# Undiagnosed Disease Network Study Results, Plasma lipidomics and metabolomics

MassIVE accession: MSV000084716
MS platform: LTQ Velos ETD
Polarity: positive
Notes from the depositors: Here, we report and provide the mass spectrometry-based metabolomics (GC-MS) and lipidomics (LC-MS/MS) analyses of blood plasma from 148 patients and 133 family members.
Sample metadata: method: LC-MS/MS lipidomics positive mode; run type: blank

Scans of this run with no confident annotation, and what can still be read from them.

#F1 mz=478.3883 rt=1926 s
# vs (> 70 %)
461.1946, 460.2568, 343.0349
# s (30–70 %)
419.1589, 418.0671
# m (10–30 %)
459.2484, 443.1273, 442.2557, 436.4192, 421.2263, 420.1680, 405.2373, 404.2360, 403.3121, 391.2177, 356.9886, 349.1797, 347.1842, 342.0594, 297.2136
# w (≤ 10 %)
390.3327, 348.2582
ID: Tentative composition C29H52NO4+. A better scan would help confirm this. Much of the strong signal is not assigned to this ion.

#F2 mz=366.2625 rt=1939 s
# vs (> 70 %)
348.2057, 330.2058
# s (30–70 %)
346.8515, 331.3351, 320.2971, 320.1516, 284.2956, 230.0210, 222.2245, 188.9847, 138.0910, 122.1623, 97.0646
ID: Tentative composition C21H36NO4+. A better scan would help confirm this.

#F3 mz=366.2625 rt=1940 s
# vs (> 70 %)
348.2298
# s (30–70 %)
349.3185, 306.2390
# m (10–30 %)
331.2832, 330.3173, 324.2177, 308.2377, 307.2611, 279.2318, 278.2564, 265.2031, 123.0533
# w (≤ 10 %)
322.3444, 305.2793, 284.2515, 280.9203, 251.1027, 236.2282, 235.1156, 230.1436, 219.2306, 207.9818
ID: Precursor loses C3H6 to 324.2177. Assigned ions: 324.2177 C18H30NO4+, 307.2611 C20H35O2+, 279.2318 C18H31O2+. Tentative composition C21H36NO4+.

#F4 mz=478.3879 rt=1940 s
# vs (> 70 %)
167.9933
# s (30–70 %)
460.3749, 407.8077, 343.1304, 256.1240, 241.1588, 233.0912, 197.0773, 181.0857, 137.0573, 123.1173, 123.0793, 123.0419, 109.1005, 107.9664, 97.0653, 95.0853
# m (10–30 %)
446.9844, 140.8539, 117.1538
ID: Tentative composition C29H52NO4+. A better scan would help confirm this.

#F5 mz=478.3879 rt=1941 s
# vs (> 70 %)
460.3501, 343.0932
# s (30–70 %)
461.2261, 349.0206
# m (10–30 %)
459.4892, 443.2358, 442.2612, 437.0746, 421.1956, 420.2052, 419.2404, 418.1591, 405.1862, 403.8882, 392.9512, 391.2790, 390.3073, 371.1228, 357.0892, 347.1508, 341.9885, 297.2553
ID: Tentative composition C29H52NO4+. A better scan would help confirm this. Much of the strong signal is not assigned to this ion.

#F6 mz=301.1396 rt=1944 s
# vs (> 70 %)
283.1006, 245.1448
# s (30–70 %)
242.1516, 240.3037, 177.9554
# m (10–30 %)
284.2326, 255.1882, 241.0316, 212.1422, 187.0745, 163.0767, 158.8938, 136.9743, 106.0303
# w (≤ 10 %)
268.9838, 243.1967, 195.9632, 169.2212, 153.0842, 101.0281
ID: Tentative composition C16H22NaO4+. A better scan would help confirm this.

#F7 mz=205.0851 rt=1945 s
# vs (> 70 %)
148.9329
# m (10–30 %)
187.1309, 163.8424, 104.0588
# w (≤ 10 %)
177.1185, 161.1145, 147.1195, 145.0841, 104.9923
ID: The ion is C12H13O3+. A better scan would help confirm this. Much of the strong signal is not assigned to this ion.

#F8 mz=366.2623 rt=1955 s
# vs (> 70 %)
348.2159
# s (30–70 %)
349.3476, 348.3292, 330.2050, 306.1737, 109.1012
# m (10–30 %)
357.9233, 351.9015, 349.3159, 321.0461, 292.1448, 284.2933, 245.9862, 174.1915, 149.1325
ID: Tentative composition C21H36NO4+. A better scan would help confirm this.

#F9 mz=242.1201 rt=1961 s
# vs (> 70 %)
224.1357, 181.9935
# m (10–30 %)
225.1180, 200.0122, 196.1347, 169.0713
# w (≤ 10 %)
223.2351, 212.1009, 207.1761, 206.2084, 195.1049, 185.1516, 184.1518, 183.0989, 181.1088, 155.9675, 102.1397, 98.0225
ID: Tentative composition C12H20NO2S+. A better scan would help confirm this. Much of the strong signal is not assigned to this ion.

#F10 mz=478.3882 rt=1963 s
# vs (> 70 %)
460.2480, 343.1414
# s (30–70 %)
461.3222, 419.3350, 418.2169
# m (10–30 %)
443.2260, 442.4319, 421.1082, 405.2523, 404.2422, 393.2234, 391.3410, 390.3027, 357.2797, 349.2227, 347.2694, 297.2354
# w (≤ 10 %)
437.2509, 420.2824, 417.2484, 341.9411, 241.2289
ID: Tentative composition C29H52NO4+. Much of the strong signal is not assigned to this ion.

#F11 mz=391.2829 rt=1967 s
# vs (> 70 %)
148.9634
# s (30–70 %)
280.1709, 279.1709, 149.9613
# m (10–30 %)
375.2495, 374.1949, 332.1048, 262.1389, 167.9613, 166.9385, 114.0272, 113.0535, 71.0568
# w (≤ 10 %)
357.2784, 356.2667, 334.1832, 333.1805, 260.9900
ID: Tentative composition C24H39O4+. A better scan would help confirm this. Much of the strong signal is not assigned to this ion.

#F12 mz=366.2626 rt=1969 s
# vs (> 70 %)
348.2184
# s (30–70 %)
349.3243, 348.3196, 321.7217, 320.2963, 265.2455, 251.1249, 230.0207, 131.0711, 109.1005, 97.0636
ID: Tentative composition C21H36NO4+. A better scan would help confirm this.

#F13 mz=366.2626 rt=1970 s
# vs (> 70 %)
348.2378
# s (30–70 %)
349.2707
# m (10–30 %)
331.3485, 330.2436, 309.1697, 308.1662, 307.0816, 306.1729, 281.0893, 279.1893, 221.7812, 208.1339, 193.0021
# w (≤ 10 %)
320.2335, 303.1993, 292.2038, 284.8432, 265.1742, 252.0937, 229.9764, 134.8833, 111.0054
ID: Precursor loses 2 H2O to 330.2436. Tentative composition C21H36NO4+. A better scan would help confirm this. Much of the strong signal is not assigned to this ion.

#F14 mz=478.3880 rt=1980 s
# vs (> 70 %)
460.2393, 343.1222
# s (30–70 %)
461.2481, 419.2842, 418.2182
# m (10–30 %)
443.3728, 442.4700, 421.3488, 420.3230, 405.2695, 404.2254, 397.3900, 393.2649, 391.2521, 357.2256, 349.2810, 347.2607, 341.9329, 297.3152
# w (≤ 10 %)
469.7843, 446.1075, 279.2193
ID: Tentative composition C29H52NO4+. A better scan would help confirm this. Much of the strong signal is not assigned to this ion.

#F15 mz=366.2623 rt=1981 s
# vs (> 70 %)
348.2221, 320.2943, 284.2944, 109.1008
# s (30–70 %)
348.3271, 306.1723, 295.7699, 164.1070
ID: Tentative composition C21H36NO4+. A better scan would help confirm this.

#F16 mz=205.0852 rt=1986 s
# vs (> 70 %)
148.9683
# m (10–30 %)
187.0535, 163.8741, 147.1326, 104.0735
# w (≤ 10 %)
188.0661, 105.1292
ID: Tentative composition C12H13O3+. A better scan would help confirm this. Much of the strong signal is not assigned to this ion.

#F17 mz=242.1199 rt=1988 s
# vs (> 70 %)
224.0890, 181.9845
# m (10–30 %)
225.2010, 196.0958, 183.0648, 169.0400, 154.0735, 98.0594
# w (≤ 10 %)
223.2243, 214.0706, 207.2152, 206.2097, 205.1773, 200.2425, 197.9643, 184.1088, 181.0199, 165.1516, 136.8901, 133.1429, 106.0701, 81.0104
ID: Tentative composition C12H20NO2S+. A better scan would help confirm this. Much of the strong signal is not assigned to this ion.

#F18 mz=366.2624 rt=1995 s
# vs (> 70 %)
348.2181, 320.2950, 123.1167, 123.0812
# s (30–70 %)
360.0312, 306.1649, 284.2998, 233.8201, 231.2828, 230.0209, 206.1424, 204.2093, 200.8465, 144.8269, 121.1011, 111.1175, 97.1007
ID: Peaks explained: 123.1167 C9H15+, 123.0812 C8H11O+, 121.1011 C9H13+, 111.1175 C8H15+, 97.1007 C7H13+. Tentative composition C21H36NO4+.

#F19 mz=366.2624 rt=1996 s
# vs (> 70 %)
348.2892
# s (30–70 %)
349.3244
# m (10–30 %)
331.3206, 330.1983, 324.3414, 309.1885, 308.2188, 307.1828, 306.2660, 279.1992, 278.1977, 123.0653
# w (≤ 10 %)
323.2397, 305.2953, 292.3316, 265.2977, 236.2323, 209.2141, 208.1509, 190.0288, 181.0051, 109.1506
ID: Tentative composition C21H36NO4+. A better scan would help confirm this. Much of the strong signal is not assigned to this ion.

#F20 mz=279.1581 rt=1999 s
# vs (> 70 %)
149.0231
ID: Ion C16H23O4+, likely [M+H]+ of C16H22O4; structure open. Likely class: Benzene and substituted derivatives.
Structure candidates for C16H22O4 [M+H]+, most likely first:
Octyl hydrogen phthalate, CCCCCCCCOC(=O)c1ccccc1C(=O)O, p=0.25
Dibutyl phthalate, CCCCOC(=O)c1ccccc1C(=O)OCCCC, p=0.07
Diisobutyl phthalate, CC(C)COC(=O)c1ccccc1C(=O)OCC(C)C, p=0.06
other, p=0.62

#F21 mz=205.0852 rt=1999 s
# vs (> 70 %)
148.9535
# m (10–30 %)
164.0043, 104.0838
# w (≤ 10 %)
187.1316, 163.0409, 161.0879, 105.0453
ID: Tentative composition C12H13O3+. A better scan would help confirm this. Much of the strong signal is not assigned to this ion.

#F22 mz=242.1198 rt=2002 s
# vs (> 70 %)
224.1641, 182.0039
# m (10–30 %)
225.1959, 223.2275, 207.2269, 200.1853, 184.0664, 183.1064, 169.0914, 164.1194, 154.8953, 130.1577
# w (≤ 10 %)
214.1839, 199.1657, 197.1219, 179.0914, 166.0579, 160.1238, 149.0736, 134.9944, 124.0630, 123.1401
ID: Tentative composition C12H20NO2S+. A better scan would help confirm this. Much of the strong signal is not assigned to this ion.
